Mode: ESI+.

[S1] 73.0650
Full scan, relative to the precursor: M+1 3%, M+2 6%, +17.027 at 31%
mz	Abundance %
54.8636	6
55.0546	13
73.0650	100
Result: Ion formula C4H9O+; adduct and structure open. Another ion of the same compound would help confirm this. Confidence 0.98. tR 1173 s. CE 40.
Annotated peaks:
- 73.0650 C4H9O+ precursor
- 55.0546 C4H7+

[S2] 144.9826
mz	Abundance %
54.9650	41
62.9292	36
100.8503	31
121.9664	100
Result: Likely inorganic or metal-containing ion. Confidence 0.65. tR 1164 s. CE 40.

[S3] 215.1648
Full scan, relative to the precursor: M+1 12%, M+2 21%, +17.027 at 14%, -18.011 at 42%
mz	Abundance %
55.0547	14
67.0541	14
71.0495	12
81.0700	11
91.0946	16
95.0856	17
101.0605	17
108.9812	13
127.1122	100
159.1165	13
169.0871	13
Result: Tentative composition C12H23O3+. Confidence 0.88. tR 1165 s. CE 40.
Annotated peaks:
- 127.1122 C8H15O+
- 101.0605 C5H9O2+
- 95.0856 C7H11+
- 81.0700 C6H9+
- 71.0495 C4H7O+
- 67.0541 C5H7+
- 55.0547 C4H7+
Candidates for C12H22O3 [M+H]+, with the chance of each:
- 0.17 (3-methyloxiran-2-yl)methyl octanoate, CCCCCCCC(=O)OCC1OC1C
- 0.03 [(1S,2S)-1-ethoxy-2-pentylcyclopropyl] acetate, CCCCCC1CC1(OCC)OC(C)=O
- 0.80 none of these

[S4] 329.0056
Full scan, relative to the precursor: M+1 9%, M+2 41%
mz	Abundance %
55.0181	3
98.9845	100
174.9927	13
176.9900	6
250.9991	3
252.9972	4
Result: Tentative composition C9H19Cl3O4P+. Class: Organic phosphoric acids and derivatives. The selected precursor is its M+2 isotope peak. Confidence 0.86. tR 1170 s. CE 40.

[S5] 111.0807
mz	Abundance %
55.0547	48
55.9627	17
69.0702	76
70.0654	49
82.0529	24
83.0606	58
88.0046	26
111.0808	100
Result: Neutral losses: C2H2O to 69.0702. By mass alone: 83.0606 C4H7N2+, 70.0654 C4H8N+, 69.0702 C5H9+, 55.0547 C4H7+. The spectrum may be mixed. tR 1165 s. CE 40.

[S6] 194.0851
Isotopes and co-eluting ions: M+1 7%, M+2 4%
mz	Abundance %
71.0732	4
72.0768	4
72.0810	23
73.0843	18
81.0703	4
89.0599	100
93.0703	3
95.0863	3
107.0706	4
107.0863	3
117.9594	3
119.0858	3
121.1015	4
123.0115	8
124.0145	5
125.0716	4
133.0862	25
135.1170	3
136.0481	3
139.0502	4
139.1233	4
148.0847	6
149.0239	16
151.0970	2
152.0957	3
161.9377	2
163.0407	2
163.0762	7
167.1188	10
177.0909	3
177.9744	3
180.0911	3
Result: Tentative composition C7H16NO3S+. Confidence 0.73. tR 1167 s. CE 40.
Annotated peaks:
- 133.0862 C6H13O3+
- 123.0115 C3H7O3S+
- 89.0599 C4H9O2+
- 81.0703 C6H9+
- 72.0810 C4H10N+

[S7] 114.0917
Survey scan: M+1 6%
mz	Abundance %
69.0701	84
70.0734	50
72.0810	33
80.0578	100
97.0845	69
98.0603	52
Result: Ion C6H12NO+, likely [M+H]+ of C6H11NO; structure open. Some main peaks are unassigned, so the spectrum may be mixed. tR 1168 s. CE 40.

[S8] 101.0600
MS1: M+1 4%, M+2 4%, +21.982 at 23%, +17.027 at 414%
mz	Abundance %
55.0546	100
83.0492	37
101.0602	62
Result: Ion C5H9O2+, likely [M+H]+ of C5H8O2; structure open. This scan alone may not settle the call. Confidence 0.79. tR 1172 s. CE 40.
Annotated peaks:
- 101.0602 C5H9O2+ precursor
- 83.0492 C5H7O+
- 55.0546 C4H7+
Candidates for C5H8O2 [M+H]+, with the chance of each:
- 0.21 Glutaraldehyde, O=CCCCC=O
- 0.05 Acetylacetone, CC(=O)CC(C)=O
- 0.04 Tiglic acid, CC=C(C)C(=O)O
- 0.04 Allyl acetate, C=CCOC(C)=O
- 0.03 2(3H)-Furanone, dihydro-3-methyl-, (R)-, CC1CCOC1=O
- 0.63 none of these

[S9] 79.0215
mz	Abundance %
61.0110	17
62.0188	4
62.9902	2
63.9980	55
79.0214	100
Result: Likely Dimethyl sulfoxide, C[S+](C)[O-] or a close isomer (C2H6OS, [M+H]+). Confidence 0.87. tR 1171 s. CE 40.
Annotated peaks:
- 79.0214 C2H7OS+ precursor
- 61.0110 C2H5S+
Candidates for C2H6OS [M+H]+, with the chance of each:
- 0.45 Dimethyl sulfoxide, C[S+](C)[O-]
- 0.55 none of these

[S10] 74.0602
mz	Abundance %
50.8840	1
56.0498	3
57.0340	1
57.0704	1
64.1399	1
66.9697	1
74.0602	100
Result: Ion C3H8NO+, likely [M+H]+ of C3H7NO; structure open. The spectrum may be mixed. tR 1171 s. CE 40.

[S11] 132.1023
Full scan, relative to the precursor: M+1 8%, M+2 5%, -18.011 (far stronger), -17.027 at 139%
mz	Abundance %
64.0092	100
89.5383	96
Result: Ion formula C6H14NO2+; adduct and structure open. This scan alone may not settle the call. Some main peaks are unassigned, so the spectrum may be mixed. tR 1172 s. CE 40.

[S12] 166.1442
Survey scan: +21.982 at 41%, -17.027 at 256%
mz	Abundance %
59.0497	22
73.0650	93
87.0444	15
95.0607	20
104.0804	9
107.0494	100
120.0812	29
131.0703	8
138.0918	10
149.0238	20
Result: Ion C7H20NO3+, likely [M+NH4]+ of C7H16O3; structure open. tR 1167 s. CE 40.

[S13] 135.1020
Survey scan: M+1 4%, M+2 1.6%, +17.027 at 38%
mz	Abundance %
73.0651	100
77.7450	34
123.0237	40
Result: Ion C6H15O3+, likely [M+H]+ of C6H14O3; structure open. Class: Organooxygen compounds. This scan alone may not settle the call. Confidence 0.73. tR 1172 s. CE 40.
Annotated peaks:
- 73.0651 C4H9O+
Candidates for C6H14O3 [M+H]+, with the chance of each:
- 0.37 2-(2-Ethoxyethoxy)ethanol, CCOCCOCCO
- 0.63 none of these

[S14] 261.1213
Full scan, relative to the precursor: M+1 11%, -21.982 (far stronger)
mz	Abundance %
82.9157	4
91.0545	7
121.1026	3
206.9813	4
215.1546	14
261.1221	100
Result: Tentative composition C12H18N2NaO3+. Another ion of the same compound would help confirm this. tR 1166 s. CE 40.

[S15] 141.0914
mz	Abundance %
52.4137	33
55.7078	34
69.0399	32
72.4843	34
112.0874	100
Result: Ion formula C8H13O2+; adduct and structure open. This scan alone may not settle the call. The spectrum may be mixed. tR 1174 s. CE 40.

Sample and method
MS platform: Thermo Q Exactive HF-X Orbitrap
Preparation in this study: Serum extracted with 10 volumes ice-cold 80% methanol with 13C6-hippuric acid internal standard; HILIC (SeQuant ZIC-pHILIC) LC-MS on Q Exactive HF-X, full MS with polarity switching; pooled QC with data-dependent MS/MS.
Method: positive ion data-dependent MS/MS
Run type: pooled QC
Sample: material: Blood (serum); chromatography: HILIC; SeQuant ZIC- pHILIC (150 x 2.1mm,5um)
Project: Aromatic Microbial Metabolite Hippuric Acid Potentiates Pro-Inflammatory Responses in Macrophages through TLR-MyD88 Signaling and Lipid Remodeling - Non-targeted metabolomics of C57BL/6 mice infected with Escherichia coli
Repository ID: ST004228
